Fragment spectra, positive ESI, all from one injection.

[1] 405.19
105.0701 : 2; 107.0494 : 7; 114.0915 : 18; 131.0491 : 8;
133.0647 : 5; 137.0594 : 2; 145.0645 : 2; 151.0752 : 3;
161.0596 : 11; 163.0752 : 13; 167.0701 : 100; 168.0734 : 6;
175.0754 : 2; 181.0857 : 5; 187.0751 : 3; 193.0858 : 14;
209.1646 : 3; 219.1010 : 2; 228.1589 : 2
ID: By mass alone: 114.0915 C6H12NO+, 107.0494 C7H7O+. Formula: undetermined. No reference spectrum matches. It comes off at 2.2 min.

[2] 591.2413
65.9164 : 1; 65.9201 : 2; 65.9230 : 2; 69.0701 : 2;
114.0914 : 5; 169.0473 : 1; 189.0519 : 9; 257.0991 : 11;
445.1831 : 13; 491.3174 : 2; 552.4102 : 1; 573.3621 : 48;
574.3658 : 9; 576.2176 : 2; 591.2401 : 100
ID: By mass alone: 114.0914 C6H12NO+. Formula: undetermined. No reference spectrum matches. It comes off at 2.2 min.

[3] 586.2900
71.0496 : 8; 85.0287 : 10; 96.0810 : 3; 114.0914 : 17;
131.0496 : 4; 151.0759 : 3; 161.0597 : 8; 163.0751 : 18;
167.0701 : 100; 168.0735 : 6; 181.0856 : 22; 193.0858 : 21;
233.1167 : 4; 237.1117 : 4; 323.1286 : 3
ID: By mass alone: 114.0914 C6H12NO+, 85.0287 C4H5O2+, 71.0496 C4H7O+. Formula: undetermined. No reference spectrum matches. It comes off at 2.3 min.

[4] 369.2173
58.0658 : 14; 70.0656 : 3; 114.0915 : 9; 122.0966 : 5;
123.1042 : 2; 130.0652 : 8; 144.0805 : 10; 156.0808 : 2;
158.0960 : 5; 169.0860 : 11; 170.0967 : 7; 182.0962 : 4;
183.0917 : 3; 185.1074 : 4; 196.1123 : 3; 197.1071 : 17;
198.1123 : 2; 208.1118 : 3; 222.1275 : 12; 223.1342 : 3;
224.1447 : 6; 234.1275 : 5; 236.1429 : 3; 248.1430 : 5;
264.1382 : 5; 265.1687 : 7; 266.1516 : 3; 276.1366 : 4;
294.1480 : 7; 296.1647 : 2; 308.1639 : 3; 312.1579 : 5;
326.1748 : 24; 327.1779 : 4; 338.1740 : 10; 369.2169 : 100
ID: By mass alone: 170.0967 C12H12N+, 156.0808 C11H10N+, 130.0652 C9H8N+, 122.0966 C8H12N+, 114.0915 C6H12NO+, 70.0656 C4H8N+. Formula: undetermined. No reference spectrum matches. It comes off at 2.3 min.

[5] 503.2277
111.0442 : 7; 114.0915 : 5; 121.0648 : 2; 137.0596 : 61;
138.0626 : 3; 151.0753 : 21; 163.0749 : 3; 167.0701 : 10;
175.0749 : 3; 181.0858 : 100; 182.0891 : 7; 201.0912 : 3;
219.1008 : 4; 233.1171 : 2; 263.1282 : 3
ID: By mass alone: 114.0915 C6H12NO+, 111.0442 C6H7O2+. Formula: undetermined. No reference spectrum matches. It comes off at 2.3 min.

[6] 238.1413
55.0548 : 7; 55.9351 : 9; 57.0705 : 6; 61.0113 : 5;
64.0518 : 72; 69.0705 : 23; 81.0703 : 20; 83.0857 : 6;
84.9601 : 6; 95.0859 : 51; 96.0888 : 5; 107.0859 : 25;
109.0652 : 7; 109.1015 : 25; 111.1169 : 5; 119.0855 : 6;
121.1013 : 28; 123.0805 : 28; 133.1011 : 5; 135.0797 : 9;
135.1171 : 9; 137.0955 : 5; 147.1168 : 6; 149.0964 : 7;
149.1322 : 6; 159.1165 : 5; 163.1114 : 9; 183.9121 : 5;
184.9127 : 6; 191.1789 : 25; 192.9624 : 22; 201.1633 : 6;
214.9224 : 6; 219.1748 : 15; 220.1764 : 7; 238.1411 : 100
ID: By mass alone: 111.1169 C8H15+, 109.1015 C8H13+, 95.0859 C7H11+, 83.0857 C6H11+, 81.0703 C6H9+. Formula: undetermined. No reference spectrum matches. It comes off at 2.4 min.

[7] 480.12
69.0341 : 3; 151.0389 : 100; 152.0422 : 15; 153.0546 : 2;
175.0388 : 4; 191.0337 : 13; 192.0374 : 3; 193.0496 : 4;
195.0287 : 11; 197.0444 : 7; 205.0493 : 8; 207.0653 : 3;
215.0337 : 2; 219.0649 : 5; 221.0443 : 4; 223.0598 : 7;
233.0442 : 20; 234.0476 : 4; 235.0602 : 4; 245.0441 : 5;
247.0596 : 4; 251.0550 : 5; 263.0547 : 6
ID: Likely calcium adduct ion: CaC17H30NO10S+. It comes off at 2.4 min.

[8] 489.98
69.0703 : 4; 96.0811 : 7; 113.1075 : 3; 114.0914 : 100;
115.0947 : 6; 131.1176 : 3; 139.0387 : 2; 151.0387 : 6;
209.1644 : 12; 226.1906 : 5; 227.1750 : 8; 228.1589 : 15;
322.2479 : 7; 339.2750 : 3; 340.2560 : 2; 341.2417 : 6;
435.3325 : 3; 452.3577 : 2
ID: By mass alone: 151.0387 C8H7O3+, 114.0914 C6H12NO+, 96.0811 C6H10N+. Formula: undetermined. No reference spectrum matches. It comes off at 2.5 min.

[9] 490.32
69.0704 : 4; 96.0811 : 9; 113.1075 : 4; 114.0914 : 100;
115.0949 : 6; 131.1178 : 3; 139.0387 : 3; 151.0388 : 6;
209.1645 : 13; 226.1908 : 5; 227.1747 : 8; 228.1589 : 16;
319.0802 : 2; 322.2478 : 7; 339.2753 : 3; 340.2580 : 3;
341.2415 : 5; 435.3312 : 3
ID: By mass alone: 151.0388 C8H7O3+, 114.0914 C6H12NO+, 96.0811 C6H10N+. Formula: undetermined. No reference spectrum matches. It comes off at 2.5 min.

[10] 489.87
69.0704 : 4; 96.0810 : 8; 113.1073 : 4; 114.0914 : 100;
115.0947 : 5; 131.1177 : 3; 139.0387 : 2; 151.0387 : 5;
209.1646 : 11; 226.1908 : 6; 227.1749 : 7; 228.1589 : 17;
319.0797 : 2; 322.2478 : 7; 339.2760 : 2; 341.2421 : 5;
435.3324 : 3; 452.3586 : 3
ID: By mass alone: 151.0387 C8H7O3+, 114.0914 C6H12NO+, 96.0810 C6H10N+. Formula: undetermined. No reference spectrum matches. It comes off at 2.5 min.

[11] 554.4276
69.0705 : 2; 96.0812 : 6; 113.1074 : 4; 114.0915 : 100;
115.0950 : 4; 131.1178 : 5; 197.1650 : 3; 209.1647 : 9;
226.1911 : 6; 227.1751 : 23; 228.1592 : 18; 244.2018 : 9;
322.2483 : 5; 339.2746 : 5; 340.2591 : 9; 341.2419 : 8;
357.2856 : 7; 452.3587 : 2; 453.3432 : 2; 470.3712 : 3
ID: By mass alone: 114.0915 C6H12NO+, 96.0812 C6H10N+. Formula: undetermined. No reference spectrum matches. It comes off at 2.5 min.

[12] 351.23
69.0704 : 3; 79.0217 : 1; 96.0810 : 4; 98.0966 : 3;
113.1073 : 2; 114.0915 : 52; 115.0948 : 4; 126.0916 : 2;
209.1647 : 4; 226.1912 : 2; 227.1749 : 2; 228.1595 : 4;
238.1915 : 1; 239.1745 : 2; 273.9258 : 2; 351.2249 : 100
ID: By mass alone: 114.0915 C6H12NO+, 98.0966 C6H12N+, 96.0810 C6H10N+, 69.0704 C5H9+. Formula: undetermined. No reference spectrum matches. It comes off at 2.6 min.

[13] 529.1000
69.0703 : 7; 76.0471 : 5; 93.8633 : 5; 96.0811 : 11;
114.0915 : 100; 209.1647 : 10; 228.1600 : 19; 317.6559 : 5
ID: By mass alone: 114.0915 C6H12NO+, 96.0811 C6H10N+, 69.0703 C5H9+. Formula: undetermined. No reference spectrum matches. It comes off at 2.6 min.

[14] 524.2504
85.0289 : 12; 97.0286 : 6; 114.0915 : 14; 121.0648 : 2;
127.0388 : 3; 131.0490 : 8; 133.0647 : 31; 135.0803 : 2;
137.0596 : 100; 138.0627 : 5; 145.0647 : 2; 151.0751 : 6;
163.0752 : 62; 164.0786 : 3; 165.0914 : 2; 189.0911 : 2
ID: By mass alone: 131.0490 C9H7O+, 114.0915 C6H12NO+, 97.0286 C5H5O2+, 85.0289 C4H5O2+. Formula: undetermined. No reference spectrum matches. It comes off at 2.7 min.

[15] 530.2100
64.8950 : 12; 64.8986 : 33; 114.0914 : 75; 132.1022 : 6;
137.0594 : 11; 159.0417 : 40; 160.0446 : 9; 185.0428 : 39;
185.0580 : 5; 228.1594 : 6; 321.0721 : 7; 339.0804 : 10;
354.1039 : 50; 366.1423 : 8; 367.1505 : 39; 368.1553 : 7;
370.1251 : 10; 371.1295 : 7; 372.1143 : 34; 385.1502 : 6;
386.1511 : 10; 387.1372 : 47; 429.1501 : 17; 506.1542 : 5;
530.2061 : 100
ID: Tentative composition C28H33O10+. The selected precursor is its M+1 isotope peak. It comes off at 2.7 min.

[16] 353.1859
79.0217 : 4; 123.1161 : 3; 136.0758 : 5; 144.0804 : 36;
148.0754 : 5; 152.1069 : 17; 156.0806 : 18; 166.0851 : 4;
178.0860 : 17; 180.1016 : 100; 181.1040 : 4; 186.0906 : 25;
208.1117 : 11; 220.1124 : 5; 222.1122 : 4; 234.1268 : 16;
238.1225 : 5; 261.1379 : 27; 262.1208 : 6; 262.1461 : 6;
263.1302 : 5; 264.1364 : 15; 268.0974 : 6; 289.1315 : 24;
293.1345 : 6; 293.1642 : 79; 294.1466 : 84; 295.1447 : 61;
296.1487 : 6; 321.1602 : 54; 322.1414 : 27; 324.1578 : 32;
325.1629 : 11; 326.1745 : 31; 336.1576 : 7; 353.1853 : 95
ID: By mass alone: 156.0806 C11H10N+, 152.1069 C9H14NO+, 136.0758 C8H10NO+. Formula: undetermined. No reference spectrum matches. It comes off at 2.8 min.

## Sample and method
Organism: Euphorbiaceae
Instrument: Q-Exactive Plus
Preparation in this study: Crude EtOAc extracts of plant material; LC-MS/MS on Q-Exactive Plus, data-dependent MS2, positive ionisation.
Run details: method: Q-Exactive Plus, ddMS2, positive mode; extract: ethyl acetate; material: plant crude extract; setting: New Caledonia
Project: New Caledonian Euphorbiaceae part2
